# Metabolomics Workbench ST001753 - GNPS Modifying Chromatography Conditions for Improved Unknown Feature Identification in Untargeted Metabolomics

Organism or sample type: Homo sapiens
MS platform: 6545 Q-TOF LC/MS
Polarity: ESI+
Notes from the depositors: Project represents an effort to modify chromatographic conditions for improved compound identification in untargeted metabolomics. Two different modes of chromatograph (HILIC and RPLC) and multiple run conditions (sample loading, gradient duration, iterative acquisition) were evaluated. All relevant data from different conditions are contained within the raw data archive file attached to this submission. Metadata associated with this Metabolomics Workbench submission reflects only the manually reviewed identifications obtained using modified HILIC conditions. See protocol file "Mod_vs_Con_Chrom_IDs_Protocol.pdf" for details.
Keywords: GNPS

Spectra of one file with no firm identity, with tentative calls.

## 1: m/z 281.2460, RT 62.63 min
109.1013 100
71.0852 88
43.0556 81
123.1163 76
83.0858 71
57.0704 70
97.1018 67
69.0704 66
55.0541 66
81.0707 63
By mass alone: 123.1163 C9H15+, 109.1013 C8H13+, 71.0852 C5H11+. No confident formula. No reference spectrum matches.

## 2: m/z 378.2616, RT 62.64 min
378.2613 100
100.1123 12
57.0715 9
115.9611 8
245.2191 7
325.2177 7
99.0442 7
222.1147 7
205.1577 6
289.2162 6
By mass alone: 100.1123 C6H14N+, 99.0442 C5H7O2+. No confident formula. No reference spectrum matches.

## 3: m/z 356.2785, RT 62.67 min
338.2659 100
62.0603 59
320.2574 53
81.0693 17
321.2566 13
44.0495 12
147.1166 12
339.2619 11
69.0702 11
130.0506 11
Precursor loses 2 H2O to 320.2574. By mass alone: 81.0693 C6H9+, 62.0603 C2H8NO+, 44.0495 C2H6N+. No confident formula. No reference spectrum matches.

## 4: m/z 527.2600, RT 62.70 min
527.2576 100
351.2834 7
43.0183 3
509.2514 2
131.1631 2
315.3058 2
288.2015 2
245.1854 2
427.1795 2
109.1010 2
By mass alone: 109.1010 C8H13+. No confident formula. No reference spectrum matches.

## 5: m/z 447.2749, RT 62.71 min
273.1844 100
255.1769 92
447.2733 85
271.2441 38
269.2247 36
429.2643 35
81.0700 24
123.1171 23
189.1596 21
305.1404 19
Precursor loses H2O to 429.2643. By mass alone: 123.1171 C9H15+, 81.0700 C6H9+. No confident formula. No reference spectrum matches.

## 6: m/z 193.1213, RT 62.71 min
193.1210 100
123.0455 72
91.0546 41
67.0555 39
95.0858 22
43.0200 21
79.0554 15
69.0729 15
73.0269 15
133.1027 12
By mass alone: 95.0858 C7H11+, 91.0546 C7H7+. Often a marker: 91.0546 (benzyl or tropylium); isomers are possible. No confident formula. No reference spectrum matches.

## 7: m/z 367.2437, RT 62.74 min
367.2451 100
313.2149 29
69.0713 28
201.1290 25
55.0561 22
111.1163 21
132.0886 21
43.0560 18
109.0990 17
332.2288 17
By mass alone: 111.1163 C8H15+. No confident formula. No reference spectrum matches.

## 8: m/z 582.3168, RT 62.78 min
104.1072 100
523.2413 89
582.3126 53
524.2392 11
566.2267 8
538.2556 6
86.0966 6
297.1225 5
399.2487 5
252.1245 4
A weak lead: PC 20:3, C28H50NO8P, [M+Na]+.
